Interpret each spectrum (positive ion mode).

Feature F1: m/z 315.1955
m/z 107.0857(90) <C8H11+>; 159.1173(97) <C12H15+>; 185.1326(93) <C14H17+>; 209.1329(116) <C16H17+>; 251.1789(105); 269.1531(133); 269.1888(94); 297.1493(99); 297.1831(338); 315.1955(999) <C20H27O3+ (precursor)>.
Interpretation: The ion is C20H27O3+. (p = 0.99). Elutes at 485 s.

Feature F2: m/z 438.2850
m/z 52.9386(47); 57.0704(117) <C4H9+>; 74.0970(999) <C4H12N+>; 179.1448(41); 218.1505(128); 342.2079(39).
Interpretation: Best ion formula, uncertain: C24H40NO6+. (p = 0.57). Elutes at 487 s.

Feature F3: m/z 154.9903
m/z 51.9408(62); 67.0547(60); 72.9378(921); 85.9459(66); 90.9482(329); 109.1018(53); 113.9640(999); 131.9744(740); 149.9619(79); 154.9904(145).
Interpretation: Likely inorganic or metal-containing ion. (p = 0.80). Elutes at 487 s.

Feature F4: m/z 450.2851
m/z 56.5881(36); 57.0706(105) <C4H9+>; 57.4896(35); 64.1569(37); 74.0971(999) <C4H12N+>; 101.7413(33); 116.5143(39); 196.4292(40); 217.3765(221); 303.3167(77).
Interpretation: Best ion formula, uncertain: C25H40NO6+. This scan alone may not settle the call. (p = 0.70). Elutes at 488 s.

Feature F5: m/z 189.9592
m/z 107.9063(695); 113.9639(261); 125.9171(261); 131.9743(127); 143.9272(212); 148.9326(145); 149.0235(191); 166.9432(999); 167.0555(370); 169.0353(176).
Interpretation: Likely inorganic or metal-containing ion. (p = 0.80). Elutes at 489 s.

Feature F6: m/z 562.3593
m/z 57.0058(52); 57.0706(101) <C4H9+>; 74.0971(999); 87.0449(47) <C4H7O2+>; 89.0599(59) <C4H9O2+>; 103.0391(90) <C4H7O3+>; 133.0655(50) <C9H9O+>; 220.9221(123); 358.1540(55); 457.7846(52).
Interpretation: Best ion formula, uncertain: C28H52NO10+. This scan alone may not settle the call. (p = 0.84). Elutes at 490 s.

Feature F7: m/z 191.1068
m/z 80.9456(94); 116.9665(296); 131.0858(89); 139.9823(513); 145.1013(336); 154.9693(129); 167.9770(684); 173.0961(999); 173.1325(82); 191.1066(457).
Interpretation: The ion is C12H15O2+. Elutes at 491 s.

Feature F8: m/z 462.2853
m/z 54.9930(40); 57.0705(81) <C4H9+>; 74.0971(999) <C4H12N+>; 223.1200(52); 240.1493(132); 446.6677(34).
Interpretation: Best ion formula, uncertain: C26H40NO6+. This scan alone may not settle the call. (p = 0.88). Elutes at 492 s.

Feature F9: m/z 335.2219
m/z 109.1017(182) <C8H13+>; 121.1019(156) <C9H13+>; 145.1014(152) <C11H13+>; 147.1172(173) <C11H15+>; 171.1384(430) <C10H19O2+>; 173.0964(471) <C12H13O+>; 175.1118(167) <C12H15O+>; 219.1015(539) <C13H15O3+>; 271.2053(999); 289.2171(430) <C19H29O2+ (CH2O2 lost)>.
Interpretation: Likely formula C20H30O4 ([M+H]+, ion C20H31O4+). (p = 0.86). Elutes at 493 s.

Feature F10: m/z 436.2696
m/z 57.0707(102) <C4H9+>; 74.0971(999) <C4H12N+>; 159.0779(40); 213.8889(41); 218.0421(171).
Interpretation: Best ion formula, uncertain: C24H38NO6+. This scan alone may not settle the call. (p = 0.72). Elutes at 498 s.

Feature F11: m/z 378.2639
m/z 57.0706(111) <C4H9+>; 74.0971(999) <C4H12N+>; 103.8789(42); 129.9146(34); 140.0379(111); 216.8406(296); 303.3171(60).
Interpretation: The ion is C22H36NO4+. This scan alone may not settle the call. (p = 0.98). Elutes at 499 s.
Candidates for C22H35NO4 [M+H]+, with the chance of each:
  p-nitrophenyl palmitate, CCCCCCCCCCCCCCCC(=O)Oc1ccc([N+](=O)[O-])cc1: 7%
  pentadecyl 4-nitrobenzoate, CCCCCCCCCCCCCCCOC(=O)c1ccc([N+](=O)[O-])cc1: 3%
  other: 90%

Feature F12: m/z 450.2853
m/z 57.0706(111) <C4H9+>; 59.2007(46); 74.0971(999) <C4H12N+>; 77.2349(47); 84.5496(45); 85.1793(44); 93.1357(47); 97.0435(50); 111.4029(49); 219.3858(153).
Interpretation: Best ion formula, uncertain: C25H40NO6+. (p = 0.51). Elutes at 503 s.

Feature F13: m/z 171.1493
m/z 55.0550(90) <C4H7+>; 72.0450(808) <C3H6NO+ (C6H13N lost)>; 83.0862(241) <C6H11+ (C3H8N2O lost)>; 89.0715(999) <C3H9N2O+ (C6H10 lost)>; 89.9404(171); 107.9508(136); 125.9610(106); 130.9666(195); 148.9771(639); 171.1494(884) <C9H19N2O+ (precursor)>.
Interpretation: Tentatively 3-Cyclohexyl-1,1-dimethylurea, CN(C)C(=O)NC1CCCCC1 or a related isomer (C9H18N2O, [M+H]+). (p = 0.56). Elutes at 505 s.
Candidates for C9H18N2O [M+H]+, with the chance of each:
  3-Cyclohexyl-1,1-dimethylurea, CN(C)C(=O)NC1CCCCC1: 48%
  other: 52%

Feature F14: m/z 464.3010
m/z 57.0706(120) <C4H9+>; 74.0971(999) <C4H12N+>; 166.8193(46); 195.9437(46); 303.3235(89); 308.7232(37); 351.2662(43); 358.0197(42).
Interpretation: Best ion formula, uncertain: C26H42NO6+. This scan alone may not settle the call. (p = 0.82). Elutes at 505 s.

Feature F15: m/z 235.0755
m/z 57.0706(106); 95.0858(81); 105.0338(999) <C7H5O+>; 147.0439(59) <C9H7O2+ (C7H4 lost)>; 147.1167(58); 175.1492(54); 179.1065(133); 189.1271(56); 203.0339(415); 235.0774(220) <C16H11O2+ (precursor)>.
Interpretation: Best ion formula, uncertain: C16H11O2+. This scan alone may not settle the call. (p = 0.78). Elutes at 506 s.

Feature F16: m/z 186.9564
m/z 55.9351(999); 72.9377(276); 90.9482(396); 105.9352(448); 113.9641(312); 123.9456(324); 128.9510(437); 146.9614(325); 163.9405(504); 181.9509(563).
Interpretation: Likely inorganic or metal-containing ion. (p = 0.80). Elutes at 508 s.

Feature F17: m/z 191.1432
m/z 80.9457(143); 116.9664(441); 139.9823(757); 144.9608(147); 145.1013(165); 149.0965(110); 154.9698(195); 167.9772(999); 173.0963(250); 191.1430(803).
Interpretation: The ion is C13H19O+. This scan alone may not settle the call. Some main peaks are unassigned, so the spectrum may be mixed. Elutes at 509 s.

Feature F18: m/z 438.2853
m/z 57.0706(117) <C4H9+>; 61.0340(45); 74.0971(999) <C4H12N+>; 76.0491(52); 78.9479(37); 127.0859(42); 219.9404(149); 340.3919(47); 431.2324(48).
Interpretation: Best ion formula, uncertain: C24H40NO6+. (p = 0.52). Elutes at 510 s.

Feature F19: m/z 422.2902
m/z 57.0707(107) <C4H9+>; 69.0824(43); 72.0034(36); 74.0970(999) <C4H12N+>; 83.8959(37); 117.0603(40); 187.1985(44); 212.9851(37); 217.8100(203).
Interpretation: Best ion formula, uncertain: C24H40NO5+. This scan alone may not settle the call. (p = 0.85). Elutes at 511 s.

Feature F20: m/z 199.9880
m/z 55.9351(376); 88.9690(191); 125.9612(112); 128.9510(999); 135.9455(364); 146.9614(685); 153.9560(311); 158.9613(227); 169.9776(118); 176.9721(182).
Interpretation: Likely inorganic or metal-containing ion. (p = 0.80). Elutes at 513 s.

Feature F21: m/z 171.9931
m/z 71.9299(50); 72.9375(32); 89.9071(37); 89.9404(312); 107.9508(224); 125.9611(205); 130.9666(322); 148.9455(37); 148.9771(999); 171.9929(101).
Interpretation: Likely inorganic or metal-containing ion. (p = 0.80). Elutes at 513 s.

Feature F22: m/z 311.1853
m/z 57.0706(217) <C4H9+>; 111.0446(97) <C6H7O2+>; 153.0548(116) <C8H9O3+>; 181.0505(40) <C9H9O4+>; 183.1171(32); 191.1068(68) <C12H15O2+>; 205.0867(29); 209.1171(999) <C12H17O3+>; 237.1119(488); 255.1226(58) <C13H19O5+ (C4H8 lost)>.
Interpretation: Likely formula C17H26O5 ([M+H]+, ion C17H27O5+). (p = 0.82). Elutes at 514 s.

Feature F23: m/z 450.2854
m/z 57.0706(104) <C4H9+>; 74.0971(999); 141.1018(52); 249.2726(52); 303.3303(67); 356.3820(46); 404.1911(51).
Interpretation: Best ion formula, uncertain: C25H40NO6+. This scan alone may not settle the call. (p = 0.74). Elutes at 515 s.

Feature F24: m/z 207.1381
m/z 57.0706(328) <C4H9+>; 105.0702(40) <C8H9+>; 115.9644(383); 133.9746(138); 147.0801(41) <C10H11O+ (C3H8O lost)>; 151.0754(768) <C9H11O2+ (C4H8 lost)>; 156.9908(48); 161.0957(36) <C11H13O+ (C2H6O lost)>; 184.0005(48); 207.1379(999) <C13H19O2+ (precursor)>.
Interpretation: Likely formula C13H18O2 ([M+H]+, ion C13H19O2+). (p = 0.76). Elutes at 516 s.

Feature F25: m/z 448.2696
m/z 57.0706(111) <C4H9+>; 74.0971(999) <C4H12N+>; 199.1287(41); 218.2403(138); 320.8010(40).
Interpretation: Best ion formula, uncertain: C25H38NO6+. (p = 0.51). Elutes at 517 s.

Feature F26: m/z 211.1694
m/z 57.0705(106) <C4H9+>; 83.0857(39) <C6H11+>; 85.0285(48) <C4H5O2+>; 95.0858(49) <C7H11+>; 123.0808(152) <C8H11O+ (C5H12O lost)>; 139.0755(52) <C8H11O2+ (C5H12 lost)>; 153.0911(129) <C9H13O2+ (C4H10 lost)>; 155.1067(388) <C9H15O2+ (C4H8 lost)>; 169.1010(46); 211.1691(999) <C13H23O2+ (precursor)>.
Interpretation: Likely formula C13H22O2 ([M+H]+, ion C13H23O2+). (p = 0.73). Elutes at 520 s.

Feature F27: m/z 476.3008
m/z 57.0706(107) <C4H9+>; 60.9789(62); 61.9267(53); 74.0970(999); 89.0603(89); 109.0175(61); 332.0485(55); 337.6545(55); 369.7546(59).
Interpretation: The ion is C27H42NO6+. This scan alone may not settle the call. (p = 0.92). Elutes at 522 s.

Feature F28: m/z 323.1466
m/z 95.0862(74) <C7H11+>; 107.0859(93) <C8H11+>; 120.9950(69); 151.0748(63); 155.1066(88) <C9H15O2+>; 177.1616(74); 217.9025(301); 251.1253(288) <C12H20NaO4+ (C3H4O2 lost)>; 303.3256(97); 323.1468(999) <C15H24NaO6+ (precursor)>.
Interpretation: The ion is C15H24NaO6+. This scan alone may not settle the call. (p = 0.92). Elutes at 522 s.
Candidates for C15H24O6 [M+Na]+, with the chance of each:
  2-[2-(2-prop-2-enoyloxypropoxy)propoxy]propyl prop-2-enoate, C=CC(=O)OCC(C)OCC(C)OCC(C)OC(=O)C=C: 10%
  other: 90%

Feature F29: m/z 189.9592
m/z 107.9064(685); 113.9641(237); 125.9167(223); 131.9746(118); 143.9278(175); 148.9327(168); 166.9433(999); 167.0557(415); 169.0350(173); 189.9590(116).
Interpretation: Likely inorganic or metal-containing ion. (p = 0.80). Elutes at 525 s.

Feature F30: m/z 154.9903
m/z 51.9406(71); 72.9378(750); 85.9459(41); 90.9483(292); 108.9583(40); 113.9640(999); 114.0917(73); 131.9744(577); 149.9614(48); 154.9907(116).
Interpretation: Likely inorganic or metal-containing ion. (p = 0.80). Elutes at 527 s.

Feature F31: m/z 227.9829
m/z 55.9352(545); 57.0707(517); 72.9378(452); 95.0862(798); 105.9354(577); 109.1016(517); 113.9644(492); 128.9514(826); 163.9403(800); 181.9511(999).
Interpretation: Reads as iron adduct ion (FeC6H8N2O4+). (p = 0.84). Elutes at 527 s.

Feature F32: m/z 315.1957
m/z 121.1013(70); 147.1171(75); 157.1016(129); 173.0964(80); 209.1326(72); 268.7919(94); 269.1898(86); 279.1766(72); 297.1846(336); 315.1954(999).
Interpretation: Likely formula C20H26O3 ([M+H]+, ion C20H27O3+). Elutes at 531 s.

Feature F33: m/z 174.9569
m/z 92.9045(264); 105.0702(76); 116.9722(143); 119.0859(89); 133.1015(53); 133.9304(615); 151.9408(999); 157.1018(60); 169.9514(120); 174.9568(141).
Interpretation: Likely inorganic or metal-containing ion. (p = 0.80). Elutes at 532 s.

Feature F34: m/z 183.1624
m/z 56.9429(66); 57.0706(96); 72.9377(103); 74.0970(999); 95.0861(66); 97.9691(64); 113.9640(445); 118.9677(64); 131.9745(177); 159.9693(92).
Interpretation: Fragments with one fitting formula: 74.0970 C4H12N+. Elutes at 533 s.

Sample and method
Source given for the study: environmental samples
Acquired on: Q Exactive HF
Preparation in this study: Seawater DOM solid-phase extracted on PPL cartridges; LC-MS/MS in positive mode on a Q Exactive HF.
Sample: setting: incubation experiment E2; method: LC-MS/MS positive mode, Q Exactive HF; extract: PPL solid-phase extraction; material: seawater dissolved organic matter
Data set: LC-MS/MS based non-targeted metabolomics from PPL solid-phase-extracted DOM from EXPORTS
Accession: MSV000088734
